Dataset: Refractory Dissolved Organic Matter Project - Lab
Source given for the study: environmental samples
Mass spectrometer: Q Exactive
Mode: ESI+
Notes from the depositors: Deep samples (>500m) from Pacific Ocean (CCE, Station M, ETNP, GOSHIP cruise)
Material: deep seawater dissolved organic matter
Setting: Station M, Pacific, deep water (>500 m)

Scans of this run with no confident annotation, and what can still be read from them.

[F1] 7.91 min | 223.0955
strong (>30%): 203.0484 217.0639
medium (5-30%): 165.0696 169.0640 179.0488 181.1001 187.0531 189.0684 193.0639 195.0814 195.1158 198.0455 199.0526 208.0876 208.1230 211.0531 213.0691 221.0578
Tentative composition C12H15O4+. A better scan would help confirm this.

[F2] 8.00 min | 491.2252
strong (>30%): 245.1145 285.1476 [C18H21O3+] 295.1322 [C19H19O3+] 325.1777 [C21H25O3+] 339.1568 [C21H23O4+] 343.1500 343.1900 [C21H27O4+] 353.1736 [C22H25O4+] 357.1691 [C21H25O5+] 367.1888 [C23H27O4+] 371.1843 [C22H27O5+] 381.1685 [C23H25O5+] 399.1773 [C23H27O6+ loss of C3H8O3] 441.1895 [C25H29O7+ loss of CH6O2] 447.1949 447.2441 459.2036 473.2140 [C26H33O8+ loss of H2O]
Tentative composition C26H35O9+. A better scan would help confirm this. (p = 0.70)

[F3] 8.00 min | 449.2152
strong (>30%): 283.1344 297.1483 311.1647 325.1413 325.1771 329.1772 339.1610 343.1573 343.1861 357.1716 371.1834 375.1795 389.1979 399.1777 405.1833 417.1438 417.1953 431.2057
Likely formula C24H32O8 ([M+H]+, ion C24H33O8+).

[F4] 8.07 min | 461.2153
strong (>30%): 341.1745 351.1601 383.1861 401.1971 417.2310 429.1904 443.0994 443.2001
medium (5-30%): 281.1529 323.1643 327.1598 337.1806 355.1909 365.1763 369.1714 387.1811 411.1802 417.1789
Formula: undetermined. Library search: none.

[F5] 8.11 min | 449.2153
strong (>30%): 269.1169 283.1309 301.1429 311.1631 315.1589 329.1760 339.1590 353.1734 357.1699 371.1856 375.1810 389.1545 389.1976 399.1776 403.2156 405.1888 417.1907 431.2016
Likely formula C24H32O8 ([M+H]+, ion C24H33O8+).

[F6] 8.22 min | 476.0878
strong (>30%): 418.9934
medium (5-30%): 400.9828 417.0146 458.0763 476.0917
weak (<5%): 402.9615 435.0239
Mass differences fit H2O to 458.0763, C3H9N to 417.0146. Formula: undetermined. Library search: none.

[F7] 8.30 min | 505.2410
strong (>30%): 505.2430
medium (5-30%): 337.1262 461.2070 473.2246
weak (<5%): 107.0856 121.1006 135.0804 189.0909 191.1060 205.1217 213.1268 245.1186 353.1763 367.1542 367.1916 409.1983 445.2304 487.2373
Tentative composition C27H37O9+. A better scan would help confirm this.

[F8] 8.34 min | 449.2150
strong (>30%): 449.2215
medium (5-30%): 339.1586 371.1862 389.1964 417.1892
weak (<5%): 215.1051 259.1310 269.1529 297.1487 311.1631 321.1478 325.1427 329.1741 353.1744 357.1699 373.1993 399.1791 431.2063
Ranked ion formulas (unconfirmed): C23H30N4NaO4+ (91% of fragment height). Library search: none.

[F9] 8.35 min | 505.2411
strong (>30%): 505.2420 [C27H37O9+ (precursor)]
medium (5-30%): 473.2261 487.2364
weak (<5%): 191.1063 [C12H15O2+] 231.1026 247.0968 297.1480 [C19H21O3+] 321.1484 327.1593 337.1263 [C17H21O7+] 339.1595 367.1939 [C16H31O9+] 371.1479 [C21H23O6+] 377.1751 391.1895 [C25H27O4+] 395.1855 413.1971 461.2159 [C25H33O8+ loss of C2H4O]
Tentative composition C27H37O9+. A better scan would help confirm this. (p = 0.79)

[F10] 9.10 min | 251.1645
strong (>30%): 251.1630 [C15H23O3+ (precursor)]
medium (5-30%): 191.1424 [C13H19O+ loss of C2H4O2]
weak (<5%): 121.1007 [C9H13+] 133.1006 [C10H13+] 135.0803 [C9H11O+] 149.0955 [C10H13O+] 153.0908 [C9H13O2+ loss of C6H10O] 163.1476 [C12H19+ loss of C3H4O3] 173.1320 [C13H17+ loss of C2H6O3] 177.0902 [C11H13O2+ loss of C4H10O] 195.1011 [C11H15O3+ loss of C4H8] 209.1528 [C13H21O2+ loss of C2H2O]
Likely formula C15H22O3 ([M+H]+, ion C15H23O3+). (p = 0.89)

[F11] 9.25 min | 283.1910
strong (>30%): 109.1004 [C8H13+] 123.1161 [C9H15+] 163.1473 [C12H19+] 165.1629 [C12H21+] 205.1577 [C14H21O+ loss of C2H6O3] 209.1524 [C13H21O2+ loss of C3H6O2] 233.1523 [C15H21O2+ loss of CH6O2] 283.1903 [C16H27O4+ (precursor)]
medium (5-30%): 71.0849 [C5H11+] 85.1005 [C6H13+] 95.0848 [C7H11+] 139.0746 [C8H11O2+] 151.1473 [C11H19+] 153.0901 [C9H13O2+] 181.0851 [C10H13O3+] 181.1577 [C12H21O+] 191.1422 [C13H19O+ loss of C3H8O3] 251.1629 [C15H23O3+ loss of CH4O]
Likely formula C16H26O4 ([M+H]+, ion C16H27O4+). (p = 0.85)

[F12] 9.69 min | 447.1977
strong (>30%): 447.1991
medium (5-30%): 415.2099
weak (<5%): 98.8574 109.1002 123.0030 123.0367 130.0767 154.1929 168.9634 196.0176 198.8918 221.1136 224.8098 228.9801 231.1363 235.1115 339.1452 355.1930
Tentative composition C22H32NaO8+. A better scan would help confirm this.

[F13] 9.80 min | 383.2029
strong (>30%): 383.2033 [C18H32NaO7+ (precursor)]
medium (5-30%): 267.1187 [C12H20NaO5+] 327.1397 [C14H24NaO7+ loss of C4H8]
weak (<5%): 109.1003 [C8H13+] 119.0848 [C9H11+] 173.1162 [C9H17O3+] 215.0709 281.1343 [C13H22NaO5+] 291.1736 323.2006 365.2114
Likely Tributyl citrate, CCCCOC(=O)CC(O)(CC(=O)OCCCC)C(=O)OCCCC (C18H32O7, [M+Na]+). Class: Carboxylic acids and derivatives. (p = 0.84).
Ranked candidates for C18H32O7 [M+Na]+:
  Tributyl citrate, CCCCOC(=O)CC(O)(CC(=O)OCCCC)C(=O)OCCCC (84%)
  tris(2-methylpropyl) 2-hydroxypropane-1,2,3-tricarboxylate, CC(C)COC(=O)CC(O)(CC(=O)OCC(C)C)C(=O)OCC(C)C (6%)
  something else (10%)

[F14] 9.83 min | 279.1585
strong (>30%): 149.0226 [C8H5O3+]
medium (5-30%): 251.1421
weak (<5%): 167.0331 190.0489
[M+H]+ of C16H22O4; a weak lead is Dibutyl phthalate, CCCCOC(=O)c1ccccc1C(=O)OCCCC or something close to it. Class: Benzene and substituted derivatives. (p = 0.50).
Ranked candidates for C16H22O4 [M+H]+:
  Dibutyl phthalate, CCCCOC(=O)c1ccccc1C(=O)OCCCC (50%)
  Diisobutyl phthalate, CC(C)COC(=O)c1ccccc1C(=O)OCC(C)C (17%)
  something else (33%)

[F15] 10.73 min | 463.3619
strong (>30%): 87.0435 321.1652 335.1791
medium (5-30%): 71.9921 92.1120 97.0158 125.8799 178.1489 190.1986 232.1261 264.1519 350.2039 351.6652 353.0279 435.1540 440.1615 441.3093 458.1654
Tentative composition C25H51O7+. A better scan would help confirm this.

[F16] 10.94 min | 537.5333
strong (>30%): 282.2776 [C18H36NO+] 299.3040 [C18H39N2O+]
medium (5-30%): 281.2936 [C18H37N2+]
Likely N-[2-(hexadecanoylamino)ethyl]hexadecanamide, CCCCCCCCCCCCCCCC(=O)NCCNC(=O)CCCCCCCCCCCCCCC or a close isomer (C34H68N2O2, [M+H]+). (p = 0.73).
Ranked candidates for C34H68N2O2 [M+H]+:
  N-[2-(hexadecanoylamino)ethyl]hexadecanamide, CCCCCCCCCCCCCCCC(=O)NCCNC(=O)CCCCCCCCCCCCCCC (73%)
  2-hexyl-N-[2-(2-hexyldecanoylamino)ethyl]decanamide, CCCCCCCCC(CCCCCC)C(=O)NCCNC(=O)C(CCCCCC)CCCCCCCC (4%)
  something else (23%)

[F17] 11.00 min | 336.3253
strong (>30%): 301.2876 [C22H37+ loss of H2O + NH3] 319.2974 [C22H39O+ loss of NH3] 336.3230 [C22H42NO+ (precursor)]
medium (5-30%): 81.0691 [C6H9+] 83.0846 [C6H11+] 95.0847 [C7H11+] 97.1001 [C7H13+] 109.1005 [C8H13+] 111.1153 [C8H15+] 121.0997 [C9H13+] 123.1153 [C9H15+] 135.1154 [C10H15+] 147.1155 [C11H15+] 149.1306 175.1464 [C13H19+] 205.1935 [C15H25+] 277.2877 [C20H37+ loss of C2H5NO] 303.0208
Tentatively the lipid FA 22:2 amide (C22H41NO, [M+H]+). (p = 0.59)

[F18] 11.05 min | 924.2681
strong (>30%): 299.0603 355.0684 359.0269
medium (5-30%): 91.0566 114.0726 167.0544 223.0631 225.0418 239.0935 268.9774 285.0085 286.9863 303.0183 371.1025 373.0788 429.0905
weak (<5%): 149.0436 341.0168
Likely siloxane background ion. (p = 0.95)

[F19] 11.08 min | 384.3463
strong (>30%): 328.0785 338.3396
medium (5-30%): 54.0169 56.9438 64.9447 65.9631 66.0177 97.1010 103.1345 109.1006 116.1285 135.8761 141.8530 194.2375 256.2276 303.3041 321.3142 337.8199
Composition C23H46NO3+; not identified further.

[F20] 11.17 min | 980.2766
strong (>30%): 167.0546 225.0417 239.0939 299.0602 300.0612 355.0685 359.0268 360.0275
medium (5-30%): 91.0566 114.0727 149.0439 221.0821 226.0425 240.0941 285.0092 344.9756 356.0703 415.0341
Likely siloxane background ion. (p = 0.95)

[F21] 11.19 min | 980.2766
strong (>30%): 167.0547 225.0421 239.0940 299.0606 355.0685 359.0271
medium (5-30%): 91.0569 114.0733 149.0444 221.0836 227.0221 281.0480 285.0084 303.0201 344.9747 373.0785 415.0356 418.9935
Likely siloxane background ion. (p = 0.95)

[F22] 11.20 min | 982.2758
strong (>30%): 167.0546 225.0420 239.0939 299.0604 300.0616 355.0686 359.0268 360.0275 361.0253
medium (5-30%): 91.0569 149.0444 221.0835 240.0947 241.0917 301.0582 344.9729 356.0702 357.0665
Likely siloxane background ion. (p = 0.95)

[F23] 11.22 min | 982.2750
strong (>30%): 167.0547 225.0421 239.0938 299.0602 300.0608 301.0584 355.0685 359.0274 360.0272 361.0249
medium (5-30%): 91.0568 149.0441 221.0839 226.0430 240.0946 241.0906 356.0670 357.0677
Likely siloxane background ion. (p = 0.95)

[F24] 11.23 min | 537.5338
strong (>30%): 282.2777 [C18H36NO+]
medium (5-30%): 281.2938 [C18H37N2+] 299.3042 [C18H39N2O+]
Likely N-[2-(hexadecanoylamino)ethyl]hexadecanamide, CCCCCCCCCCCCCCCC(=O)NCCNC(=O)CCCCCCCCCCCCCCC or a close isomer (C34H68N2O2, [M+H]+). Class: Fatty Acyls. (p = 0.73).
Ranked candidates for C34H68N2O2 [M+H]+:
  N-[2-(hexadecanoylamino)ethyl]hexadecanamide, CCCCCCCCCCCCCCCC(=O)NCCNC(=O)CCCCCCCCCCCCCCC (73%)
  2-hexyl-N-[2-(2-hexyldecanoylamino)ethyl]decanamide, CCCCCCCCC(CCCCCC)C(=O)NCCNC(=O)C(CCCCCC)CCCCCCCC (4%)
  something else (23%)

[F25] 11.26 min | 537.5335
strong (>30%): 282.2777 [C18H36NO+] 299.3042 [C18H39N2O+]
medium (5-30%): 281.2937 [C18H37N2+]
Likely N-[2-(hexadecanoylamino)ethyl]hexadecanamide, CCCCCCCCCCCCCCCC(=O)NCCNC(=O)CCCCCCCCCCCCCCC or a close isomer (C34H68N2O2, [M+H]+). Class: Fatty Acyls. (p = 0.73).
Ranked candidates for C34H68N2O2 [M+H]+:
  N-[2-(hexadecanoylamino)ethyl]hexadecanamide, CCCCCCCCCCCCCCCC(=O)NCCNC(=O)CCCCCCCCCCCCCCC (73%)
  2-hexyl-N-[2-(2-hexyldecanoylamino)ethyl]decanamide, CCCCCCCCC(CCCCCC)C(=O)NCCNC(=O)C(CCCCCC)CCCCCCCC (4%)
  something else (23%)
